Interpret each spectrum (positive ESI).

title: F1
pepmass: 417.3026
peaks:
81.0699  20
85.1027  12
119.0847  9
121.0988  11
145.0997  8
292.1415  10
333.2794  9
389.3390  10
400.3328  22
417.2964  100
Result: By mass alone: 81.0699 C6H9+.

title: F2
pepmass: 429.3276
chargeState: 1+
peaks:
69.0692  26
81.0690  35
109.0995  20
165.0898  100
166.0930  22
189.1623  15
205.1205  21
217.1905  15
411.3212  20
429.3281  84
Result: By mass alone: 69.0692 C5H9+.

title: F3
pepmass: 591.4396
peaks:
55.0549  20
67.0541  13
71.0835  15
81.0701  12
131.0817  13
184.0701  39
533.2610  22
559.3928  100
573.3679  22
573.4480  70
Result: By mass alone: 81.0701 C6H9+, 67.0541 C5H7+, 55.0549 C4H7+.

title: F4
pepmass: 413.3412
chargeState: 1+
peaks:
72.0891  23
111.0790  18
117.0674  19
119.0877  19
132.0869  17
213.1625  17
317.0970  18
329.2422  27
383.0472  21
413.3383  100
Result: Best ion formula, uncertain: C28H45O2+.

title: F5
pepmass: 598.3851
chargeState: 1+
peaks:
86.0952  7 (C5H12N+)
146.9812  59 (C2H5NaO4P+)
284.1138  7
436.1520  7
527.3994  7
539.3100  92 (C27H49NaO7P+ (C3H9N lost))
546.4239  6
554.2859  7
583.2366  9
598.3824  100 (C30H58NNaO7P+ (precursor))
Result: Likely the lipid LPC 22:2 or its isomer PC O-22:2 (C30H58NO7P, [M+Na]+).

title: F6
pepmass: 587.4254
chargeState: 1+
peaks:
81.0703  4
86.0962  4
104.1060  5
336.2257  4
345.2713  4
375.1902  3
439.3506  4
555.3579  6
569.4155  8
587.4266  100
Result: Neutral losses: H2O to 569.4155. By mass alone: 104.1060 C5H14NO+, 86.0962 C5H12N+, 81.0703 C6H9+. Often a marker: 104.1060 (choline), 86.0962 (leucine or isoleucine immonium); isomers are possible.

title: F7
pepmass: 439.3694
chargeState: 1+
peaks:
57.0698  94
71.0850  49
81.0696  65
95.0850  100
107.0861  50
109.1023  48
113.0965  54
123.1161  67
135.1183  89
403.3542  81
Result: By mass alone: 123.1161 C9H15+, 113.0965 C7H13O+, 107.0861 C8H11+, 95.0850 C7H11+, 81.0696 C6H9+, 71.0850 C5H11+, 57.0698 C4H9+.

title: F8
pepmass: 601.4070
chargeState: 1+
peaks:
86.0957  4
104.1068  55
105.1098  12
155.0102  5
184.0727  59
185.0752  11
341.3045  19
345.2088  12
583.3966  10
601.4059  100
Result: Neutral losses: H2O to 583.3966. By mass alone: 104.1068 C5H14NO+, 86.0957 C5H12N+. Often a marker: 104.1068 (choline); isomers are possible.

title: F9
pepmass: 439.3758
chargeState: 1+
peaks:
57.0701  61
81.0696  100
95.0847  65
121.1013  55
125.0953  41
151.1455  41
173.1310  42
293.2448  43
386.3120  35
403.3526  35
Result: Neutral losses: 2 H2O to 403.3526. By mass alone: 121.1013 C9H13+, 81.0696 C6H9+, 57.0701 C4H9+.

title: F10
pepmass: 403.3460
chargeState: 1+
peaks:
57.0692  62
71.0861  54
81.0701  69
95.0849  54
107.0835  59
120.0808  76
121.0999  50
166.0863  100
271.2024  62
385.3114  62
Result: By mass alone: 120.0808 C8H10N+, 95.0849 C7H11+, 81.0701 C6H9+, 71.0861 C5H11+, 57.0692 C4H9+. Often a marker: 120.0808 (phenylalanine immonium); isomers are possible.

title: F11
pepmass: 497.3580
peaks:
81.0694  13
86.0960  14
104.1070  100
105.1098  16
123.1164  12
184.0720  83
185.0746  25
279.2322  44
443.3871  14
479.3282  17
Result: By mass alone: 123.1164 C9H15+, 104.1070 C5H14NO+, 86.0960 C5H12N+, 81.0694 C6H9+. Often a marker: 104.1070 (choline); isomers are possible.

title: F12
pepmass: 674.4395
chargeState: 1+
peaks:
86.0955  9 (C5H12N+)
184.0733  100 (C5H15NO4P+)
331.0550  4
337.2725  5 (C21H37O3+)
441.2316  3
473.3207  11 (C22H50O8P+)
505.3492  4
597.3213  3
615.3613  7 (C32H56O9P+ (C3H9N lost))
674.4381  71 (C35H65NO9P+ (precursor))
Result: Best ion formula, uncertain: C35H65NO9P+.

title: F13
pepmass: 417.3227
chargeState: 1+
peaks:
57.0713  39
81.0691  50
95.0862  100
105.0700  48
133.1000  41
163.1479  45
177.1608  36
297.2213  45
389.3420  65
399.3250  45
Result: By mass alone: 163.1479 C12H19+, 105.0700 C8H9+, 95.0862 C7H11+.

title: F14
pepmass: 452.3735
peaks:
69.0696  12 (C5H9+)
81.0694  15 (C6H9+)
95.0846  25 (C7H11+)
107.0837  14
109.1000  12 (C8H13+)
157.1201  14
187.0354  59
305.2478  11 (C20H33O2+)
389.3400  100 (C26H45O2+ (CH5NO2 lost))
390.3443  14
Result: Best ion formula, uncertain: C27H50NO4+.

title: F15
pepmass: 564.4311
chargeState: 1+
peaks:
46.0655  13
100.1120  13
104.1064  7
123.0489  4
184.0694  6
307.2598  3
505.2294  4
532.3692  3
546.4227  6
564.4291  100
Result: By mass alone: 104.1064 C5H14NO+, 100.1120 C6H14N+, 46.0655 C2H8N+. Often a marker: 104.1064 (choline); isomers are possible.

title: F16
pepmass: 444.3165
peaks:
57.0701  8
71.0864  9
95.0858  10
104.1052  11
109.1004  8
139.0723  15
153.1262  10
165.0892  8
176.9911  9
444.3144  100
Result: By mass alone: 95.0858 C7H11+, 71.0864 C5H11+, 57.0701 C4H9+.

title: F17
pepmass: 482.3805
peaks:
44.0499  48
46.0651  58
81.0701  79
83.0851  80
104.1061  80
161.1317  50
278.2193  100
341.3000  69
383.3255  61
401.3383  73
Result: By mass alone: 104.1061 C5H14NO+, 83.0851 C6H11+, 81.0701 C6H9+, 46.0651 C2H8N+, 44.0499 C2H6N+. Often a marker: 104.1061 (choline); isomers are possible.

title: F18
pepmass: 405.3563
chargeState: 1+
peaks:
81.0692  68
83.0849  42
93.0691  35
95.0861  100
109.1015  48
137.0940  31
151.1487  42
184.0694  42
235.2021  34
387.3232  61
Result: By mass alone: 151.1487 C11H19+, 109.1015 C8H13+, 95.0861 C7H11+, 83.0849 C6H11+. Candidate ion formulas, none certain: C24H45N4O+ (73% of fragment height).

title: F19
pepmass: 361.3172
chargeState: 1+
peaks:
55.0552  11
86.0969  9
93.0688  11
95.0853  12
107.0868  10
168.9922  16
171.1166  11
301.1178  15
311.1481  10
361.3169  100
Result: By mass alone: 95.0853 C7H11+, 86.0969 C5H12N+, 55.0552 C4H7+. Often a marker: 86.0969 (leucine or isoleucine immonium); isomers are possible.

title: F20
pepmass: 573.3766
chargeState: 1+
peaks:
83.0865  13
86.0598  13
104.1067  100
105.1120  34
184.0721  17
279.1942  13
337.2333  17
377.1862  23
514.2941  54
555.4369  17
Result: By mass alone: 104.1067 C5H14NO+, 86.0598 C4H8NO+, 83.0865 C6H11+. Often a marker: 104.1067 (choline); isomers are possible.

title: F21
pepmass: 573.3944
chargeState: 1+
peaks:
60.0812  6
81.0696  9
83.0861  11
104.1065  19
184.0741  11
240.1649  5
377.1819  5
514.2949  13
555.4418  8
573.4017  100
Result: By mass alone: 104.1065 C5H14NO+, 83.0861 C6H11+, 81.0696 C6H9+, 60.0812 C3H10N+. Often a marker: 104.1065 (choline); isomers are possible.

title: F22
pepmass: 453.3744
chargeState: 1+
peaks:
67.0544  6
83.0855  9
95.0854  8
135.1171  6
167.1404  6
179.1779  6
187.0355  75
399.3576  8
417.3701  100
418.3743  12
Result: By mass alone: 135.1171 C10H15+, 95.0854 C7H11+, 83.0855 C6H11+, 67.0544 C5H7+.

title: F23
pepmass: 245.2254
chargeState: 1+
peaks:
41.0382  46 (C3H5+)
43.0541  39 (C3H7+)
67.0543  47 (C5H7+)
69.0704  85 (C5H9+)
81.0686  46 (C6H9+)
93.0683  76
119.0850  75 (C9H11+)
147.1211  100
161.1317  35 (C12H17+ (C6H12 lost))
168.8652  59
Result: Best ion formula, uncertain: C18H29+.

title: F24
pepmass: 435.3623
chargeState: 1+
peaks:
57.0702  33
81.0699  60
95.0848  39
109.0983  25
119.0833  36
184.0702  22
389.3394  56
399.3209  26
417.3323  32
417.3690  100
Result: By mass alone: 81.0699 C6H9+, 57.0702 C4H9+.

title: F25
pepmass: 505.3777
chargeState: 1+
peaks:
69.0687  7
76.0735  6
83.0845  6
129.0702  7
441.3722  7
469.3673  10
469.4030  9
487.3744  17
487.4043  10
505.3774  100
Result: By mass alone: 129.0702 C10H9+, 83.0845 C6H11+, 69.0687 C5H9+.

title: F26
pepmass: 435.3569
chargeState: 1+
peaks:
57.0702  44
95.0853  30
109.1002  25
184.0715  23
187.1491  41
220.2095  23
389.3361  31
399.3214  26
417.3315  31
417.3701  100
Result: By mass alone: 95.0853 C7H11+, 57.0702 C4H9+.

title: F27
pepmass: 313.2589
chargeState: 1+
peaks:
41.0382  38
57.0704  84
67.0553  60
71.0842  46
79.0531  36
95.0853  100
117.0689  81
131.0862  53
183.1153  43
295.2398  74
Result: By mass alone: 95.0853 C7H11+, 71.0842 C5H11+, 67.0553 C5H7+, 57.0704 C4H9+, 41.0382 C3H5+.

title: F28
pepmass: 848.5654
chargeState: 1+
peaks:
184.0726  51 (C5H15NO4P+)
185.0762  6
186.2214  5 (C12H28N+)
357.2036  4
519.2643  4
672.4215  4 (C35H63NO9P+)
813.5493  4
830.4871  6
830.5516  10 (C44H81NO11P+ (H2O lost))
848.5586  100 (C44H83NO12P+ (precursor))
Result: Likely formula C44H82NO12P ([M+H]+, ion C44H83NO12P+).
Possible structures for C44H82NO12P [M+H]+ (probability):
- CCCCCCCCCCCCCCCC(=O)OC(COC(=O)CCCCC(=O)CC1C(O)CC(O)C1C=CC(O)CCCCC)COP(=O)([O-])OCC[N+](C)(C)C, p=0.06
- CCCCCCCCCCCCCCCC(=O)OCC(COP(=O)([O-])OCC[N+](C)(C)C)OC(=O)CCCCC(=O)CC1C(O)CC(O)C1C=CC(O)CCCCC, p=0.05
- CCCCCCCCCCCCCCCC(=O)OCC(COP(=O)([O-])OCC[N+](C)(C)C)OC(=O)CCCC=CCC1C(O)CC(O)OC1C=CC(O)CCCCC, p=0.03
- something else, p=0.86

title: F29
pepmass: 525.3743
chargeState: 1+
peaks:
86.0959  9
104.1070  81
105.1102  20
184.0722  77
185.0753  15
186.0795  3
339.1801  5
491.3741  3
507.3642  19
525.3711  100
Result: Neutral losses: H2O to 507.3642. By mass alone: 104.1070 C5H14NO+, 86.0959 C5H12N+. Often a marker: 104.1070 (choline); isomers are possible.

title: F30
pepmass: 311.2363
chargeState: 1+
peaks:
59.0722  39
67.0550  51 (C5H7+)
69.0700  100 (C5H9+)
81.0688  58 (C6H9+)
93.0696  74 (C7H9+)
95.0505  42
95.0852  86 (C7H11+)
107.0858  46 (C8H11+)
133.1000  43 (C10H13+)
135.1158  62 (C10H15+)
Result: Best ion formula, uncertain: C22H31O+.

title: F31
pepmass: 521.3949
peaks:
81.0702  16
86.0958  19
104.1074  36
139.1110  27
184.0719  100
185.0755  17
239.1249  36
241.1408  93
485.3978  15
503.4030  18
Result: By mass alone: 104.1074 C5H14NO+, 86.0958 C5H12N+, 81.0702 C6H9+. Often a marker: 104.1074 (choline); isomers are possible.

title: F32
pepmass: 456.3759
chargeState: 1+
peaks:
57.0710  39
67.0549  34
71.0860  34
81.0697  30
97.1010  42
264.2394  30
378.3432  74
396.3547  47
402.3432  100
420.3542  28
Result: Neutral losses: 2 H2O to 420.3542, 3 H2O to 402.3432, C2H4O2 to 396.3547. By mass alone: 97.1010 C7H13+, 81.0697 C6H9+, 71.0860 C5H11+, 67.0549 C5H7+, 57.0710 C4H9+.

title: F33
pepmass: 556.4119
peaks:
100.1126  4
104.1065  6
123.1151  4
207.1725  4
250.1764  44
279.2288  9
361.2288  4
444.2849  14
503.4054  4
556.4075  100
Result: By mass alone: 104.1065 C5H14NO+, 100.1126 C6H14N+.

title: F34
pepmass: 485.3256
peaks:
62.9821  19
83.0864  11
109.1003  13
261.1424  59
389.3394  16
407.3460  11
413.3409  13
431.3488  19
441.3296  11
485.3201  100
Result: By mass alone: 83.0864 C6H11+.

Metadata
Organism or sample type: Homo sapiens
Instrument: 6545 Q-TOF LC/MS
Project: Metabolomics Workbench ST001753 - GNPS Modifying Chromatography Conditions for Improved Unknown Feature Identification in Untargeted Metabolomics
